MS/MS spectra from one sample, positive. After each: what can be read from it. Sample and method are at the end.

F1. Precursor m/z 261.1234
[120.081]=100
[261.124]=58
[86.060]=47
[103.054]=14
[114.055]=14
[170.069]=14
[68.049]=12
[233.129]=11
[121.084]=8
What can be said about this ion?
Likely cyclo(Phe-4-Hyp), O=C1C(Cc2ccccc2)N=C(O)C2CC(O)CN12 (C14H16N2O3, [M+H]+). Class: Carboxylic acids and derivatives. Retention time: 7.5 min.
Fragment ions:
  68.049: C4H6N+
  86.060: C4H8NO+
  103.054: C8H7+
  114.055: C5H8NO2+
  120.081: C8H10N+ phenylalanine immonium
  233.129: C13H17N2O2+ (CO lost)
  261.124: precursor
Ranked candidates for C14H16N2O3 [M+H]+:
  cyclo(Phe-4-Hyp), O=C1C(Cc2ccccc2)N=C(O)C2CC(O)CN12, p=71%
  cyclo(-L-Phe-D-6-Hyp), O=C1C(Cc2ccccc2)N=C(O)C2(O)CCCN12, p=10%
  none of these, p=19%

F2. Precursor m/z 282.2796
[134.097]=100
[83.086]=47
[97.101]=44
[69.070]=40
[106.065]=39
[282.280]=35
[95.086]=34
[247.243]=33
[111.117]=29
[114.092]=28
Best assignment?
Ion formula C18H36NO+; adduct and structure open. Class: Fatty Acyls. Retention time: 19.0 min.
Fragment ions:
  69.070: C5H9+
  83.086: C6H11+
  95.086: C7H11+
  97.101: C7H13+
  111.117: C8H15+
  114.092: C6H12NO+
  247.243: C18H31+ (H2O + NH3 lost)
  282.280: precursor

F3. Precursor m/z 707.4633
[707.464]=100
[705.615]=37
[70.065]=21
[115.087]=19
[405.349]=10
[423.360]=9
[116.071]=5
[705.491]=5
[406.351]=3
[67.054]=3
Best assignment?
Fragments with one fitting formula: 116.071 C5H10NO2+, 115.087 C5H11N2O+, 70.065 C4H8N+, 67.054 C5H7+. No formula scored well. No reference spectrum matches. Retention time: 22.1 min.

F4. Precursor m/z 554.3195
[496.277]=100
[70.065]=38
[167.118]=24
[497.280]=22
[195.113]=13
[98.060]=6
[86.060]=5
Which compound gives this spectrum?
Fragments with one fitting formula: 86.060 C4H8NO+, 70.065 C4H8N+. No formula scored well. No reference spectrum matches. Retention time: 7.8 min.

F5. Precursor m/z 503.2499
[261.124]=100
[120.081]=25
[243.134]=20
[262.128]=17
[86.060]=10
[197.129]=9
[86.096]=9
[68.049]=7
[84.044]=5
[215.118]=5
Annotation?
Fragments with one fitting formula: 120.081 C8H10N+, 86.096 C5H12N+, 86.060 C4H8NO+, 84.044 C4H6NO+, 68.049 C4H6N+. No formula scored well. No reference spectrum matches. Retention time: 7.4 min.

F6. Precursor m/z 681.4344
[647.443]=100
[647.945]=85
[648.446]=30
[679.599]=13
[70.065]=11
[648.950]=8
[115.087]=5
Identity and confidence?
Losses from the precursor: H2S to 647.443. Fragments with one fitting formula: 70.065 C4H8N+. No formula scored well. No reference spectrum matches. Retention time: 24.7 min.

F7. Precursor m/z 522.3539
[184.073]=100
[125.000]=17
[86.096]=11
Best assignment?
Ion formula C26H53NO7P+; adduct and structure open. Class: Glycerophospholipids. Retention time: 14.1 min.
Fragment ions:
  86.096: C5H12N+
  125.000: C2H6O4P+
  184.073: C5H15NO4P+

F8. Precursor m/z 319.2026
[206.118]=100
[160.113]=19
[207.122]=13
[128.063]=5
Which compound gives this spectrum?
C18H27N2O3+; most likely C18H26N2O3 as [M+H]+. No structure assigned. Class: Carboxylic acids and derivatives. Retention time: 9.4 min.
Fragment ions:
  160.113: C11H14N+
  206.118: C12H16NO2+
Ranked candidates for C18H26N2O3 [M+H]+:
  CC(C)CC1NC(C)(C)N(C(Cc2ccccc2)C(=O)O)C1=O (in silico), p=10%
  none of these, p=90%

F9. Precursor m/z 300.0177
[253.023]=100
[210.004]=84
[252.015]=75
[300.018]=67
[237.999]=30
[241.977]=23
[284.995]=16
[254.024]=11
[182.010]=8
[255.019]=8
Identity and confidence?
Losses from the precursor: CH4S to 252.015. Ranked ion formulas (unconfirmed): C11H10NO7S+ (96% of fragment height). Top candidate: [M+H]+ of C11H9NO7S. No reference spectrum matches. Retention time: 11.8 min.

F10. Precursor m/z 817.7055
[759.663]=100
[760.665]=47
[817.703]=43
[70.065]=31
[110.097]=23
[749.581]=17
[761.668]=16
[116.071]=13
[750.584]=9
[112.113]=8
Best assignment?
Fragments with one fitting formula: 116.071 C5H10NO2+, 112.113 C7H14N+, 110.097 C7H12N+, 70.065 C4H8N+. No formula scored well. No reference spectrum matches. Retention time: 25.0 min.

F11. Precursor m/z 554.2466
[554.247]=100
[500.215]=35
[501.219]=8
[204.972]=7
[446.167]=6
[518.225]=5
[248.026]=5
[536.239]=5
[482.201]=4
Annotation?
Losses from the precursor: 2 H2O to 518.225, 3 H2O to 500.215. Ranked ion formulas (unconfirmed): C27H37N3NaO8+ (100% of fragment height). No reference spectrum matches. Retention time: 11.3 min.

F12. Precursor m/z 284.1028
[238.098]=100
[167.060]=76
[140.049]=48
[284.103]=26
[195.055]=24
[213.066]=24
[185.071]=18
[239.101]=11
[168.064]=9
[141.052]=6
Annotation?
[M+H]+ of C15H13N3O3; best candidate, uncertain: 2-(9H-pyrido[3,4-b]indole-3-carbonylamino)propanoic acid, CC(NC(=O)c1cc2c(cn1)[nH]c1ccccc12)C(=O)O. Retention time: 11.9 min.
Fragment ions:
  140.049: C10H6N+
  167.060: C11H7N2+
  185.071: C11H9N2O+ (C4H5NO2 lost)
  195.055: C12H7N2O+ (C3H7NO2 lost)
  213.066: C12H9N2O2+ (C3H5NO lost)
  238.098: C14H12N3O+ (CH2O2 lost)
  284.103: precursor
Ranked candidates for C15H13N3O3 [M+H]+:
  2-(9H-pyrido[3,4-b]indole-3-carbonylamino)propanoic acid, CC(NC(=O)c1cc2c(cn1)[nH]c1ccccc12)C(=O)O, p=64%
  CC(NC(=O)c1nccc2c1[nH]c1ccccc12)C(=O)O (in silico), p=5%
  none of these, p=31%

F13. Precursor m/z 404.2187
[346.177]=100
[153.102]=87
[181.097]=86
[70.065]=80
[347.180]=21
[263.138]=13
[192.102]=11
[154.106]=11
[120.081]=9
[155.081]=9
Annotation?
Fragments with one fitting formula: 120.081 C8H10N+, 70.065 C4H8N+. Ranked ion formulas (unconfirmed): C21H30N3O5+ (88% of fragment height). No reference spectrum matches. Retention time: 8.1 min.

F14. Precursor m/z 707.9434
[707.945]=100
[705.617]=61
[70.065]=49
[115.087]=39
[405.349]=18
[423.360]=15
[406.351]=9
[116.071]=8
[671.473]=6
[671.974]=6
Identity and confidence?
Fragments with one fitting formula: 116.071 C5H10NO2+, 115.087 C5H11N2O+, 70.065 C4H8N+. No formula scored well. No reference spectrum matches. Retention time: 21.7 min.

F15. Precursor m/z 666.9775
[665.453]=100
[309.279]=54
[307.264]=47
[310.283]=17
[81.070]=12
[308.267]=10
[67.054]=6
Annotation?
Fragments with one fitting formula: 81.070 C6H9+, 67.054 C5H7+. No formula scored well. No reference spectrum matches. Retention time: 24.9 min.

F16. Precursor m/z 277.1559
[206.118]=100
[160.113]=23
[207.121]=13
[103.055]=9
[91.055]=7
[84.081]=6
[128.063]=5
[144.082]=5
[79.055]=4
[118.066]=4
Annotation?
C15H21N2O3+; most likely C15H20N2O3 as [M+H]+. No structure assigned. Class: Carboxylic acids and derivatives. Retention time: 7.5 min.
Fragment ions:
  79.055: C6H7+
  84.081: C5H10N+
  91.055: C7H7+
  103.055: C8H7+
  118.066: C8H8N+
  144.082: C10H10N+
  160.113: C11H14N+
  206.118: C12H16NO2+ (C3H5NO lost)
Ranked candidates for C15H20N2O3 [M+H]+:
  CC1NC(C)(C)N(C(Cc2ccccc2)C(=O)O)C1=O, p=6%
  CC(N)C(=O)N1CCC(C(=O)O)(c2ccccc2)CC1, p=4%
  none of these, p=90%

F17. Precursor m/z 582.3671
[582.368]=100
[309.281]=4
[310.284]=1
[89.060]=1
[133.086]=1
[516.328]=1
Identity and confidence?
Fragments with one fitting formula: 89.060 C4H9O2+. Ranked ion formulas (unconfirmed): C31H52NO9+ (100% of fragment height). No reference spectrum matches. Retention time: 20.1 min.

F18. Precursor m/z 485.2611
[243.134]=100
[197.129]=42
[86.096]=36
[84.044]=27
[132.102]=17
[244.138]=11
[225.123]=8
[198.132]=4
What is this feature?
Ion formula probably C22H37N4O8+. Class: Carboxylic acids and derivatives. Retention time: 7.4 min.
Fragment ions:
  84.044: C4H6NO+
  86.096: C5H12N+
  132.102: C6H14NO2+
  197.129: C10H17N2O2+
  225.123: C11H17N2O3+
  243.134: C11H19N2O4+

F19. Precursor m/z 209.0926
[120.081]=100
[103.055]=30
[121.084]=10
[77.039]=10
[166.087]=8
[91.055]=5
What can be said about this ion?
[M+H]+ of C10H12N2O3; best candidate, uncertain: N-carbamoylphenylalanine, NC(=O)NC(Cc1ccccc1)C(=O)O. Class: Carboxylic acids and derivatives. Retention time: 7.4 min.
Fragment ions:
  77.039: C6H5+
  91.055: C7H7+
  103.055: C8H7+
  120.081: C8H10N+ (C2H3NO3 lost)
  166.087: C9H12NO2+ (HNCO lost)
Ranked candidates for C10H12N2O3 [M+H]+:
  N-carbamoylphenylalanine, NC(=O)NC(Cc1ccccc1)C(=O)O, p=64%
  none of these, p=36%

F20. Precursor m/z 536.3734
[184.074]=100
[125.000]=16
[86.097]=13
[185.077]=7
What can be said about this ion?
C27H55NO7P+; most likely C27H54NO7P as [M+H]+. No structure assigned. Class: Glycerophospholipids. Retention time: 17.5 min.
Fragment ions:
  86.097: C5H12N+
  125.000: C2H6O4P+
  184.074: C5H15NO4P+

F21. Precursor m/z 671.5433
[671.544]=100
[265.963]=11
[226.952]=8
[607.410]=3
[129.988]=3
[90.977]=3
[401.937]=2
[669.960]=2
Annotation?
Reads as inorganic or metal-containing ion. Retention time: 23.6 min.

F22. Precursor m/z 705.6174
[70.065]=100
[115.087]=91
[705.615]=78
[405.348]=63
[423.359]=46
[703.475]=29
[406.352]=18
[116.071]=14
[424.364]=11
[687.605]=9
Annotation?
C43H81N2O5+; most likely C43H80N2O5 as [M+H]+. No structure assigned. Class: Carboxylic acids and derivatives. Retention time: 21.9 min.
Fragment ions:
  70.065: C4H8N+
  115.087: C5H11N2O+
  116.071: C5H10NO2+
  405.348: C25H45N2O2+
  423.359: C25H47N2O3+
  687.605: C43H79N2O4+ (H2O lost)
  705.615: precursor
Ranked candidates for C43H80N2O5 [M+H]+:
  CCCCCCCCC=CCCCCCCCC(=O)OC(CCCCCCCC=CCCCCCCCC)CC(=O)NC(CCCN)C(=O)O (in silico), p=16%
  none of these, p=84%

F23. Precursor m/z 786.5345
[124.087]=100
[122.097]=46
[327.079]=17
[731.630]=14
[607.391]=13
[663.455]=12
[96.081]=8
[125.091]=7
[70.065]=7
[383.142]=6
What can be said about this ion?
Fragments with one fitting formula: 122.097 C8H12N+, 96.081 C6H10N+, 70.065 C4H8N+. No formula scored well. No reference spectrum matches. Retention time: 24.1 min.

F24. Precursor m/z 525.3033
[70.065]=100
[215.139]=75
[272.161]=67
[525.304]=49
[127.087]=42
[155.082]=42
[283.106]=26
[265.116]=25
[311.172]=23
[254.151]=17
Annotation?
Ion formula probably C24H41N6O7+. Retention time: 7.3 min.
Fragment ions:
  70.065: C4H8N+
  127.087: C6H11N2O+
  155.082: C7H11N2O2+
  215.139: C10H19N2O3+
  254.151: C12H20N3O3+
  272.161: C12H22N3O4+
  311.172: C14H23N4O4+
  525.304: precursor

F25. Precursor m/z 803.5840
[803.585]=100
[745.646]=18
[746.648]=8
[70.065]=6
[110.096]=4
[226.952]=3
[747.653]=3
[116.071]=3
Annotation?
Fragments with one fitting formula: 116.071 C5H10NO2+, 110.096 C7H12N+, 70.065 C4H8N+. No formula scored well. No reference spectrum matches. Retention time: 24.0 min.

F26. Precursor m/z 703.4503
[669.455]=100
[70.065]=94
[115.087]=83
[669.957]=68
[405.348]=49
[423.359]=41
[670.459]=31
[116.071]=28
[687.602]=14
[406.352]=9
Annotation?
Fragments with one fitting formula: 116.071 C5H10NO2+, 115.087 C5H11N2O+, 70.065 C4H8N+. No formula scored well. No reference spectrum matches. Retention time: 24.8 min.

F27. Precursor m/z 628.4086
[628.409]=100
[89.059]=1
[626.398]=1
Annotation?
Tentatively CCCCCCCCC=CCCCCCCCCOCCOCCOCCOCCOCCOC(=O)CS(=O)(=O)O or a related isomer (C30H58O10S, [M+NH4]+). A better scan would help confirm this. Retention time: 21.1 min.
Fragment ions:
  89.059: C4H9O2+
  628.409: precursor
Ranked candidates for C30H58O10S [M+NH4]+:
  CCCCCCCCC=CCCCCCCCCOCCOCCOCCOCCOCCOC(=O)CS(=O)(=O)O, p=60%
  none of these, p=40%

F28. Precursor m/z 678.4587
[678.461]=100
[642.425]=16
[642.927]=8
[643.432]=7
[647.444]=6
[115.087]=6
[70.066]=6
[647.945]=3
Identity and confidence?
Fragments with one fitting formula: 115.087 C5H11N2O+, 70.066 C4H8N+. No formula scored well. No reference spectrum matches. Retention time: 24.9 min.

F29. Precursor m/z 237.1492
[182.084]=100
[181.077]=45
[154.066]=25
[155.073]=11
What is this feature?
Reads as calcium adduct ion (CaC8H25N2O3+). Retention time: 10.9 min.

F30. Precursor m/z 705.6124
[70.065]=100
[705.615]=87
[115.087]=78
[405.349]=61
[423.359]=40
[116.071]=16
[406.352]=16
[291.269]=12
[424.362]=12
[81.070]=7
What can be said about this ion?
C43H81N2O5+; most likely C43H80N2O5 as [M+H]+. No structure assigned. Class: Carboxylic acids and derivatives. Retention time: 24.2 min.
Fragment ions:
  70.065: C4H8N+
  81.070: C6H9+
  115.087: C5H11N2O+
  116.071: C5H10NO2+
  291.269: C20H35O+
  405.349: C25H45N2O2+
  423.359: C25H47N2O3+
  705.615: precursor
Ranked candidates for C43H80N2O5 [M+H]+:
  CCCCCCCCC=CCCCCCCCC(=O)OC(CCCCCCCC=CCCCCCCCC)CC(=O)NC(CCCN)C(=O)O (in silico), p=16%
  none of these, p=84%

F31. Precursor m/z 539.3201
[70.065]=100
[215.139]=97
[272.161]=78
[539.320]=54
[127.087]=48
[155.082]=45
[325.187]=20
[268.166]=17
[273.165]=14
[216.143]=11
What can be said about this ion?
Tentatively CCC(C)C(NC(=O)C1CCCN1C(=O)CN)C(=O)NCC(=O)N1CCCC1C(=O)NC(C(=O)O)C(C)C or a related isomer (C25H42N6O7, [M+H]+). Class: Polypeptides. Retention time: 7.9 min.
Fragment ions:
  70.065: C4H8N+
  127.087: C6H11N2O+
  155.082: C7H11N2O2+
  215.139: C10H19N2O3+
  268.166: C13H22N3O3+
  272.161: C12H22N3O4+
  325.187: C15H25N4O4+
  539.320: precursor
Ranked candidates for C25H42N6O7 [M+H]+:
  CCC(C)C(NC(=O)C1CCCN1C(=O)CN)C(=O)NCC(=O)N1CCCC1C(=O)NC(C(=O)O)C(C)C, p=33%
  CC(C)CC(NC(=O)C1CCCN1C(=O)CN)C(=O)NCC(=O)N1CCCC1C(=O)NC(C(=O)O)C(C)C (in silico), p=5%
  none of these, p=62%

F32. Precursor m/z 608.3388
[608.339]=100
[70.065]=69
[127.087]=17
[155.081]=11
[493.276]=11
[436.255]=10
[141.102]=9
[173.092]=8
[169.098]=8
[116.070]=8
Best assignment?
Fragments with one fitting formula: 116.070 C5H10NO2+, 70.065 C4H8N+. No formula scored well. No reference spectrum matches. Retention time: 7.7 min.

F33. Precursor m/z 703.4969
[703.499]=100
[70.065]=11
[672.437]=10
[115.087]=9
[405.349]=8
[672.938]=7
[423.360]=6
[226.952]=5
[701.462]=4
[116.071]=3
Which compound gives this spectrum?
Fragments with one fitting formula: 116.071 C5H10NO2+, 115.087 C5H11N2O+, 70.065 C4H8N+. No formula scored well. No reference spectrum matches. Retention time: 21.1 min.

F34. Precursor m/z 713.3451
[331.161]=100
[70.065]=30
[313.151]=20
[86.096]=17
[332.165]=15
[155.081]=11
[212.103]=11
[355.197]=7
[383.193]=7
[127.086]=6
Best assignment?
Fragments with one fitting formula: 86.096 C5H12N+, 70.065 C4H8N+. Ranked ion formulas (unconfirmed): C41H49N2O9+ (97% of fragment height). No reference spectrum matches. Retention time: 7.6 min.

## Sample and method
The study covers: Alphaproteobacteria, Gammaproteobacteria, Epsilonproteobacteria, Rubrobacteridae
Mass spectrometer: maXis
Preparation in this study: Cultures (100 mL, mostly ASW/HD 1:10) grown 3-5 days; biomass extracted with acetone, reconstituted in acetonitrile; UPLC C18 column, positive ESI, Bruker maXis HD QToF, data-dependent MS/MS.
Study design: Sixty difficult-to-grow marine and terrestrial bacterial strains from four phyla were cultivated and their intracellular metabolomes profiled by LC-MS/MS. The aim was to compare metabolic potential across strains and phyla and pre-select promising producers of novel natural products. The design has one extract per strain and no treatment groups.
Run details: method: C18 reversed phase, positive ESI, maXis QToF; material: bacterial cells; extract: acetone extract of biomass
Data set: A metabolomics toolbox to assess and compare the metabolic potential of unexplored recalcitrant bacteria
Keywords: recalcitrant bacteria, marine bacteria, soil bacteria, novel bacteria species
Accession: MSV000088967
